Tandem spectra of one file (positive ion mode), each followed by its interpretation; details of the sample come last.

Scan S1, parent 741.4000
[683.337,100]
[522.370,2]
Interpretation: Best ion formula, uncertain: C41H53N6O7+. This ion alone may not settle the call. Observed at 8.5 min.

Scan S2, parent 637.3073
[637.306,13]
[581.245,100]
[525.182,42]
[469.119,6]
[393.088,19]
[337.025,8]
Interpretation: Formula candidates: C29H49O15+ (92% of fragment height). The first would be C29H48O15 as [M+H]+. If C29H49O15+: main product ions: 581.245 C25H41O15+, 525.182 C21H33O15+, 469.119 C17H25O15+, 393.088 C11H21O15+, 337.025 C7H13O15+. Mass differences fit C4H8 to 581.245. Observed at 8.6 min.

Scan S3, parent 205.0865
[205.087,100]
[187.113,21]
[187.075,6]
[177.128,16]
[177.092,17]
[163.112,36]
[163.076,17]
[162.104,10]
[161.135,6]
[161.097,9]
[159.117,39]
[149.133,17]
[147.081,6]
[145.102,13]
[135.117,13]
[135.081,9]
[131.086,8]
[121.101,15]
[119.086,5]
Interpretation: Best ion formula, uncertain: C12H13O3+. This scan alone may not settle the call. Observed at 8.7 min.

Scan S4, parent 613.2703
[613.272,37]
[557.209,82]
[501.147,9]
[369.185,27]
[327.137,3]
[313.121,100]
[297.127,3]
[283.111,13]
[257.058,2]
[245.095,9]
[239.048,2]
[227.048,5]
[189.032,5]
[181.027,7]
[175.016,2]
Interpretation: Formula candidates: C30H47O9P2+ (100% of fragment height). Mass differences fit C4H8 to 557.209. Observed at 8.7 min.

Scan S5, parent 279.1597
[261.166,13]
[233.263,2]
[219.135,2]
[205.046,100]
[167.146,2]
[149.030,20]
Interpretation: The ion is C16H23O4+. This scan alone may not settle the call. Much of the strong signal is not assigned to this ion. Observed at 8.8 min.

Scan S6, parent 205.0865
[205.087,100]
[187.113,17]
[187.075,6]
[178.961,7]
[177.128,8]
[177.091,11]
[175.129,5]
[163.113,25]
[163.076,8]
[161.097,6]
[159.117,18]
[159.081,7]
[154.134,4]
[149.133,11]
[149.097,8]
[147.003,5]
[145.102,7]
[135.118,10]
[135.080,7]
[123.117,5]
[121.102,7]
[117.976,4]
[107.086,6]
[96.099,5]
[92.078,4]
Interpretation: Best ion formula, uncertain: C12H13O3+. Observed at 9.0 min.

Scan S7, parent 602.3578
[602.358,100] (C34H49N3NaO5+ precursor)
[384.191,20] (C19H27N3NaO4+)
[241.157,2] (C15H22NaO+)
[219.175,16] (C15H23O+ from *Cc1cc(C(C)(C)C)c(O)c(C(C)(C)C)c1)
[166.023,22] (C4H5N3NaO3+)
[133.087,1]
Interpretation: Likely Cn1c(=O)n(Cc2cc(C(C)(C)C)c(O)c(C(C)(C)C)c2)c(=O)n(Cc2cc(C(C)(C)C)c(O)c(C(C)(C)C)c2)c1=O (C34H49N3O5, [M+Na]+). Confidence 0.77. Observed at 9.2 min.
Candidates for C34H49N3O5 [M+Na]+, with the chance of each: Cn1c(=O)n(Cc2cc(C(C)(C)C)c(O)c(C(C)(C)C)c2)c(=O)n(Cc2cc(C(C)(C)C)c(O)c(C(C)(C)C)c2)c1=O 0.77 | other 0.23

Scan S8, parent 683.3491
[683.349,39] (C35H57O9P2+ precursor)
[655.319,9] (C33H53O9P2+)
[627.286,70] (C31H49O9P2+)
[599.256,33] (C29H45O9P2+)
[571.224,33] (C27H41O9P2+)
[543.193,34] (C25H37O9P2+)
[515.162,2]
[487.130,4]
[397.215,3]
[369.184,100] (C19H30O5P+)
[339.173,3]
[313.121,28] (C15H22O5P+)
[283.110,12] (C14H20O4P+)
[259.110,8] (C12H20O4P+)
[231.079,3]
[227.047,3]
[184.074,4]
[181.027,20] (C5H10O5P+)
[175.016,3]
Interpretation: Best ion formula, uncertain: C35H57O9P2+. This ion alone may not settle the call. Confidence 0.66. Observed at 9.3 min.

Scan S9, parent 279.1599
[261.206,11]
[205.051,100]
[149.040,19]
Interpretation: The ion is C16H23O4+. This scan alone may not settle the call. Much of the strong signal is not assigned to this ion. Observed at 9.5 min.

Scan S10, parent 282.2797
[282.280,100] (C18H36NO+ precursor)
[265.254,23] (C18H33O+)
[247.243,26] (C18H31+)
[198.186,2] (C12H24NO+)
[191.180,3]
[184.170,2] (C11H22NO+)
[177.164,4]
[170.155,3] (C10H20NO+)
[163.149,6]
[156.139,4] (C9H18NO+)
[153.128,2] (C10H17O+)
[149.133,8] (C11H17+)
[142.123,5] (C8H16NO+)
[139.112,3] (C9H15O+)
[137.133,2] (C10H17+)
[135.117,8] (C10H15+)
[128.108,7] (C7H14NO+)
[125.133,2] (C9H17+)
[125.097,3] (C8H13O+)
[123.117,4] (C9H15+)
[121.102,6] (C9H13+)
[114.092,7] (C6H12NO+)
[111.117,7] (C8H15+)
[111.081,4] (C7H11O+)
[109.101,5] (C8H13+)
[100.076,4] (C5H10NO+)
[97.101,9] (C7H13+)
[95.086,5] (C7H11+)
Interpretation: Tentatively the lipid FA 18:1 amide (C18H35NO, [M+H]+). Confidence 0.53. Observed at 9.6 min.

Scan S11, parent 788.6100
[788.610,2] (C40H86NO13+ precursor)
[357.338,2]
[313.311,6] (C20H41O2+)
[269.285,3]
[221.139,6] (C10H21O5+)
[177.113,34] (C8H17O4+)
[175.097,4]
[161.117,3]
[135.102,2]
[133.086,100] (C6H13O3+)
[131.071,6] (C6H11O3+)
[117.091,13] (C6H13O2+)
[111.117,5] (C8H15+)
[97.101,8] (C7H13+)
Interpretation: [M+NH4]+ of C40H82O13; a weak lead is CCCCCCCCCCCCCCCCOCCOCCOCCOCCOCCOCCOCCOCCOCCOCCOCCOCCO or something close to it. Confidence 0.58. Observed at 9.6 min.
Candidates for C40H82O13 [M+NH4]+, with the chance of each: CCCCCCCCCCCCCCCCOCCOCCOCCOCCOCCOCCOCCOCCOCCOCCOCCOCCO 0.58 | CCCCCCCCC(CCCCCC)COCCOCCOCCOCCOCCOCCOCCOCCOCCOCCOCCOCCO 0.04 | other 0.38

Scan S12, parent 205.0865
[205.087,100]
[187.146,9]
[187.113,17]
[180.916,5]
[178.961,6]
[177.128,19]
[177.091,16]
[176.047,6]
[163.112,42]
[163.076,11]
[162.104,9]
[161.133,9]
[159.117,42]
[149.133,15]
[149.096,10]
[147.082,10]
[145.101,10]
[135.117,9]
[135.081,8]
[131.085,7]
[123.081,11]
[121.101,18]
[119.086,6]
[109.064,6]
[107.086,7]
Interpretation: The ion is C12H13O3+. This scan alone may not settle the call. Observed at 9.7 min.

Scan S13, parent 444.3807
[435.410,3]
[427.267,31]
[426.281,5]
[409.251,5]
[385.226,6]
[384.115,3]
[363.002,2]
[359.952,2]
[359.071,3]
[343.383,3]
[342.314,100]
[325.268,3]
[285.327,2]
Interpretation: Best ion formula, uncertain: C24H50N3O4+. This scan alone may not settle the call. Confidence 0.69. Observed at 9.7 min.

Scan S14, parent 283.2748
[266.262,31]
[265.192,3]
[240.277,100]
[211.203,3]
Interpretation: Best ion formula, uncertain: C17H35N2O+. This scan alone may not settle the call. Much of the strong signal is not assigned to this ion. Observed at 9.7 min.

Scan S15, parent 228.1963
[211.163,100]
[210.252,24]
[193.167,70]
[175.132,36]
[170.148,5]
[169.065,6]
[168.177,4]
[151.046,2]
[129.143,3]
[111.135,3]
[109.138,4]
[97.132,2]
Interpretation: Best ion formula, uncertain: C13H26NO2+. This scan alone may not settle the call. Much of the strong signal is not assigned to this ion. Observed at 9.8 min.

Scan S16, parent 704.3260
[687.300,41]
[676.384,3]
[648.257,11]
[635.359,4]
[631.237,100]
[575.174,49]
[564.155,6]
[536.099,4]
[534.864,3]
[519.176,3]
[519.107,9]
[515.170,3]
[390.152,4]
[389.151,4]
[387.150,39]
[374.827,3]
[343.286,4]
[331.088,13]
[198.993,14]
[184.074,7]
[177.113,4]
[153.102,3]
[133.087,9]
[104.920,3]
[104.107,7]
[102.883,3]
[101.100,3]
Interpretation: Mass differences fit NH3 to 687.300. By mass alone: 104.107 C5H14NO+. Observed at 9.8 min.

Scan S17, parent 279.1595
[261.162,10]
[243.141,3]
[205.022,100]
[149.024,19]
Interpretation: Best ion formula, uncertain: C16H23O4+. Much of the strong signal is not assigned to this ion. Observed at 10.0 min.

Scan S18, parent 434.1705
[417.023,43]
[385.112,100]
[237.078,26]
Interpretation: Best ion formula, uncertain: C22H23F3N3O3+. Much of the strong signal is not assigned to this ion. Observed at 10.1 min.

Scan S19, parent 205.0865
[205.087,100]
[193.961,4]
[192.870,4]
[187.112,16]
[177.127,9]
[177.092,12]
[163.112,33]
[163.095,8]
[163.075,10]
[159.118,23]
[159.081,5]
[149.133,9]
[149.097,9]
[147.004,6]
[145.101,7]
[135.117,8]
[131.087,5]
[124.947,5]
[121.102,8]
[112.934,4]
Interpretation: Best ion formula, uncertain: C12H13O3+. This scan alone may not settle the call. Observed at 10.1 min.

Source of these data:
Sample origin: Homo sapiens
MS platform: LTQ Velos ETD
Study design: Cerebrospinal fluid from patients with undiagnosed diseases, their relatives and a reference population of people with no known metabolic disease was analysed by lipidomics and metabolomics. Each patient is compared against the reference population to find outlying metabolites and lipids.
Sample: material: cerebrospinal fluid; method: LC-MS/MS lipidomics, positive mode; clinical group: reference population, no known metabolic disease
Data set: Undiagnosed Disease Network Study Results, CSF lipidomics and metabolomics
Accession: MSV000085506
